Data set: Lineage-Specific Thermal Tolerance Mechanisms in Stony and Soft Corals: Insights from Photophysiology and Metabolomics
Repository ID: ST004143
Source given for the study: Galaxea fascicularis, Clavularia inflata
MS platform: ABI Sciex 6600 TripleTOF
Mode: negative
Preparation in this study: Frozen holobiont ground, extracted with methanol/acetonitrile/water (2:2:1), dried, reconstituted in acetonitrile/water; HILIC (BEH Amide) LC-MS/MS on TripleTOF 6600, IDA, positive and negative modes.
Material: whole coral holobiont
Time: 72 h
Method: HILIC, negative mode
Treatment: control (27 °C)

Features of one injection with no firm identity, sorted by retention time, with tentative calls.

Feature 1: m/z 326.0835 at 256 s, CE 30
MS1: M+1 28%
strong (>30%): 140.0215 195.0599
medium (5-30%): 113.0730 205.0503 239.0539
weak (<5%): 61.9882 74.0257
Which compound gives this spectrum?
Best ion formula, uncertain: C12H15F3NO6-. This ion alone may not settle the call. Much of the strong signal is not assigned to this ion.

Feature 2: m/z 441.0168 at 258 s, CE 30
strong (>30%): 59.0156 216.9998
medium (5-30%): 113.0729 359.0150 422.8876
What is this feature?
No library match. No formula scored well. Small ions: 113.0729 C5H9N2O-, 59.0156 C2H3O2-.

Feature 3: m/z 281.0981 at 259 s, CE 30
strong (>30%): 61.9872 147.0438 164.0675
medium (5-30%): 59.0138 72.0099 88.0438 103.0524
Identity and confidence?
Composition C9H17N2O8-; not identified further. This scan alone may not settle the call.
Assigned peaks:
  m/z 59.0138 C2H3O2-
  m/z 72.0099 C2H2NO2-
  m/z 103.0524 C3H7N2O2-

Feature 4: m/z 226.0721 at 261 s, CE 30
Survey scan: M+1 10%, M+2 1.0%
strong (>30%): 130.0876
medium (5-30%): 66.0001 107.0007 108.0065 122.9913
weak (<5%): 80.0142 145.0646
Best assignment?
Best ion formula, uncertain: C10H12NO5-. This ion alone may not settle the call.

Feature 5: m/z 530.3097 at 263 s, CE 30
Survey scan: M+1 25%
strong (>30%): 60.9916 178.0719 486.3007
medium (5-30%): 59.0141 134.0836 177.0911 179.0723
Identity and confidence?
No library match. Candidate ion formulas, none certain: C30H44NO7- 0.46. Small ions: 59.0141 C2H3O2-.

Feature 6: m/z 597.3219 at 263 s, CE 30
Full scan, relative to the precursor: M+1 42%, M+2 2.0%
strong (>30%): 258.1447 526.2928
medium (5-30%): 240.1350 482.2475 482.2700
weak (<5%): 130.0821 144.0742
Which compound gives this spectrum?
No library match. Candidate ion formulas, none certain: C34H44F3N4S- 0.15.

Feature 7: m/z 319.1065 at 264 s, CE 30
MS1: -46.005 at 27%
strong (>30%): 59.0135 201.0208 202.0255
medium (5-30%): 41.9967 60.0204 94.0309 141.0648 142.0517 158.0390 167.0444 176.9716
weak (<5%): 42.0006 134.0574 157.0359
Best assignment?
Reads as metal adduct ion.

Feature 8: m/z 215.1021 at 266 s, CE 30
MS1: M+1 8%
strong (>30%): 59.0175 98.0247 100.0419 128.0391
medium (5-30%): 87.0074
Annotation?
Best ion formula, uncertain: C9H15N2O4-.
Assigned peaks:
  m/z 87.0074 C3H3O3-
  m/z 98.0247 C4H4NO2-
  m/z 100.0419 C4H6NO2-
Ranked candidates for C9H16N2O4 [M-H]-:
  4-amino-5-morpholin-4-yl-5-oxopentanoic acid, NC(CCC(=O)O)C(=O)N1CCOCC1 0.10
  something else 0.90
